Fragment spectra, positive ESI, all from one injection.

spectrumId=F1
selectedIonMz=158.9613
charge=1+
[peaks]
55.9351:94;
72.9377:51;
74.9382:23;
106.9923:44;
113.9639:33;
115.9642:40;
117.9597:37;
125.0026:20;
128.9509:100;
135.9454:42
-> Reads as inorganic or metal-containing ion. Elutes at 378 s.

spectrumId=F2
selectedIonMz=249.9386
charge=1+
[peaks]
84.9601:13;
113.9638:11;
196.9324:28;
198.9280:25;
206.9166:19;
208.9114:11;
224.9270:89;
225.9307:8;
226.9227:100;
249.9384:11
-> Reads as inorganic or metal-containing ion. Elutes at 387 s.

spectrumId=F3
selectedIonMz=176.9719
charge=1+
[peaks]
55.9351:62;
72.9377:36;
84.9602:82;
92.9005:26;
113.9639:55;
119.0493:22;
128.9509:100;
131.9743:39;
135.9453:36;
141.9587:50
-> Reads as inorganic or metal-containing ion. Elutes at 388 s.

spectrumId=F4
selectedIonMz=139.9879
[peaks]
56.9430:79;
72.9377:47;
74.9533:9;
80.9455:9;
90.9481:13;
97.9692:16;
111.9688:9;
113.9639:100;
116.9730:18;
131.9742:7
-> Reads as inorganic or metal-containing ion. Elutes at 385 s.

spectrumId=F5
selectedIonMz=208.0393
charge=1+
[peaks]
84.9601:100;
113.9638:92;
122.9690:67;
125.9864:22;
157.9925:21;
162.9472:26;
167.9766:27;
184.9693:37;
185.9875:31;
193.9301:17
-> Reads as inorganic or metal-containing ion. Elutes at 384 s.

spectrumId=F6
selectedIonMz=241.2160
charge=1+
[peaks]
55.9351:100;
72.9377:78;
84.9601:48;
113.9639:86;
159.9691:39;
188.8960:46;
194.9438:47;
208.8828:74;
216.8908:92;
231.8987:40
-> C15H29O2+; most likely C15H28O2 as [M+H]+. No structure assigned. Some main peaks are unassigned, so the spectrum may be mixed. Elutes at 387 s.

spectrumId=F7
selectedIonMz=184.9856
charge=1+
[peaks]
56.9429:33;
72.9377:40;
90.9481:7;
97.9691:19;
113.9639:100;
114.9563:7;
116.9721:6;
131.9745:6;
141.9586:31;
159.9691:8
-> Reads as inorganic or metal-containing ion. Elutes at 390 s.

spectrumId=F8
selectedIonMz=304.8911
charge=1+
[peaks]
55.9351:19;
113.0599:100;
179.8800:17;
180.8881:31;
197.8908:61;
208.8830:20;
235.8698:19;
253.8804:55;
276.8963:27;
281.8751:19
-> Reads as inorganic or metal-containing ion. Elutes at 381 s.

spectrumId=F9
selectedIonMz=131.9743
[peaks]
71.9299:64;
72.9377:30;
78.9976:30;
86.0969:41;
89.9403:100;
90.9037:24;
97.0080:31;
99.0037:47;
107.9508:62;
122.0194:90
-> Unassigned. Elutes at 386 s.

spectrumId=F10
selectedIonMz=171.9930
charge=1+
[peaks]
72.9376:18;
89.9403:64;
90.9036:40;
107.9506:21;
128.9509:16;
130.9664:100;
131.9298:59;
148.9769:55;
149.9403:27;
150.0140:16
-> Reads as inorganic or metal-containing ion. Elutes at 390 s.

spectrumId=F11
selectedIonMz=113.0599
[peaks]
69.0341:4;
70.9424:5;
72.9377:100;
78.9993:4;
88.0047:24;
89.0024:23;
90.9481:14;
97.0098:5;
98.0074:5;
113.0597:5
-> Tentative composition C6H9O2+. Possibly formed in the source. Some main peaks are unassigned, so the spectrum may be mixed. Elutes at 378 s.

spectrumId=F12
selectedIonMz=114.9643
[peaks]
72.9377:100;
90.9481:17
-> Reads as inorganic or metal-containing ion. Elutes at 383 s.

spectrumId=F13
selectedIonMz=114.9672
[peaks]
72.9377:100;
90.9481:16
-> Reads as inorganic or metal-containing ion. Elutes at 383 s.

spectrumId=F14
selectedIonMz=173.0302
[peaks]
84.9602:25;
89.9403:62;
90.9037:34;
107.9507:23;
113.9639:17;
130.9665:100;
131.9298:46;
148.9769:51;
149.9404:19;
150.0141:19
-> Reads as inorganic or metal-containing ion. Elutes at 381 s.

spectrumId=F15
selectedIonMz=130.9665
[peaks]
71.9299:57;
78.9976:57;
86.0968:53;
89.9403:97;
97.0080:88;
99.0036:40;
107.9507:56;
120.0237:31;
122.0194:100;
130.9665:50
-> Likely iron adduct ion: FeC2H5NO2+. This scan alone may not settle the call. Elutes at 379 s.

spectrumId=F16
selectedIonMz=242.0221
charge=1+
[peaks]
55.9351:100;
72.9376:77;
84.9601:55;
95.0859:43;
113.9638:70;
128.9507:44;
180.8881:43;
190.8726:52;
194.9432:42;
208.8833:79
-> Reads as inorganic or metal-containing ion. Elutes at 383 s.

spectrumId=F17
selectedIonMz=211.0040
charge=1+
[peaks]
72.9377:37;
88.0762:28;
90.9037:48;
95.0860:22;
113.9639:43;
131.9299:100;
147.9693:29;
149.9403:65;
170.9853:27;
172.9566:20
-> Reads as inorganic or metal-containing ion. Elutes at 379 s.

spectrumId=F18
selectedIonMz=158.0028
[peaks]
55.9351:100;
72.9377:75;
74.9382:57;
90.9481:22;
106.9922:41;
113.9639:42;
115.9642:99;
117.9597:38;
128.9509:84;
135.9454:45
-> Reads as inorganic or metal-containing ion. Elutes at 378 s.

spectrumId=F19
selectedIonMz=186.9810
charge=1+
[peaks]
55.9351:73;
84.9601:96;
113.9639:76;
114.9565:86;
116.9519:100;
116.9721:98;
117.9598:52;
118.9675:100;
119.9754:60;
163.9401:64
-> Reads as inorganic or metal-containing ion. Elutes at 384 s.

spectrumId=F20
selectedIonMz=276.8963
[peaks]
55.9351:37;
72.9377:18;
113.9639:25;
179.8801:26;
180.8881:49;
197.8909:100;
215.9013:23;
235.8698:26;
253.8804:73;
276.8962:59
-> Reads as inorganic or metal-containing ion. Elutes at 383 s.

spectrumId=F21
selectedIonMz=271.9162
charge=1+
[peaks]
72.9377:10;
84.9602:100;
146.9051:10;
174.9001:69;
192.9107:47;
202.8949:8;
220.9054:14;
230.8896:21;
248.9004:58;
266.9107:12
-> Reads as inorganic or metal-containing ion. Elutes at 390 s.

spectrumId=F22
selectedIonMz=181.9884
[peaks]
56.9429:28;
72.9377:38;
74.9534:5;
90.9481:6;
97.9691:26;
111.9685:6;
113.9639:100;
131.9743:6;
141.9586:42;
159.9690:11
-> Reads as inorganic or metal-containing ion. Elutes at 389 s.

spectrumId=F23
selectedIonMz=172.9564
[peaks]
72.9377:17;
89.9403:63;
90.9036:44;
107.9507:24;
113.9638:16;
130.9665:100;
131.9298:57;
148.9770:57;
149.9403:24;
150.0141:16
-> Reads as inorganic or metal-containing ion. Elutes at 389 s.

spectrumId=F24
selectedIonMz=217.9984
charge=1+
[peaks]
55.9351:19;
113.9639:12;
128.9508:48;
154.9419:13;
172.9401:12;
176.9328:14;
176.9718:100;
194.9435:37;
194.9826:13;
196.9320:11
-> Reads as inorganic or metal-containing ion. Elutes at 385 s.

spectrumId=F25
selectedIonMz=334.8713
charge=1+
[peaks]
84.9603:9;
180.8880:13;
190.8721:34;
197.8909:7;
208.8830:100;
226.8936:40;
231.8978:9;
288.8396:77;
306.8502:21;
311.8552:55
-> Reads as inorganic or metal-containing ion. Elutes at 389 s.

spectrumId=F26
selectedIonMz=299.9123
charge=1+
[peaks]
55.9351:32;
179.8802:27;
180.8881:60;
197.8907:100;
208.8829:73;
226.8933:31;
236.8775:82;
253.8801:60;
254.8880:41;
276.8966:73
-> Reads as inorganic or metal-containing ion. Elutes at 387 s.

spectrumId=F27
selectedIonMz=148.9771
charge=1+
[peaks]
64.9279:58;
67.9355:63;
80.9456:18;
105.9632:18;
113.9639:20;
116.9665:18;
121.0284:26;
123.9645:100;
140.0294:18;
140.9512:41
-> Not annotated. Elutes at 388 s.

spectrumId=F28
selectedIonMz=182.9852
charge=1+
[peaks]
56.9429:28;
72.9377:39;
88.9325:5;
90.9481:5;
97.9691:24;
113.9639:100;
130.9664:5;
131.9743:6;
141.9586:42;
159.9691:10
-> Reads as inorganic or metal-containing ion. Elutes at 378 s.

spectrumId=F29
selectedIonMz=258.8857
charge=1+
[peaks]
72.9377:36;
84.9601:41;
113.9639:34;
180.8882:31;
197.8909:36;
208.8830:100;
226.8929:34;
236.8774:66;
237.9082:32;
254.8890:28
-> Reads as inorganic or metal-containing ion. Elutes at 387 s.

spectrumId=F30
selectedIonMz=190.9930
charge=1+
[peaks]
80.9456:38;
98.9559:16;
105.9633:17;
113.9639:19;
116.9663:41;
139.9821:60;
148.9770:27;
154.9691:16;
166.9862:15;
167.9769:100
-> Reads as inorganic or metal-containing ion. Elutes at 384 s.

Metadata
Source: Mus musculus
Mass spectrometer: Q Exactive
Extract: methanol-water (1:1)
Material: heart slices
Latitude and longitude as deposited: 35.19 N, 97.44 W
Method: C8 column, positive mode, Q Exactive
Data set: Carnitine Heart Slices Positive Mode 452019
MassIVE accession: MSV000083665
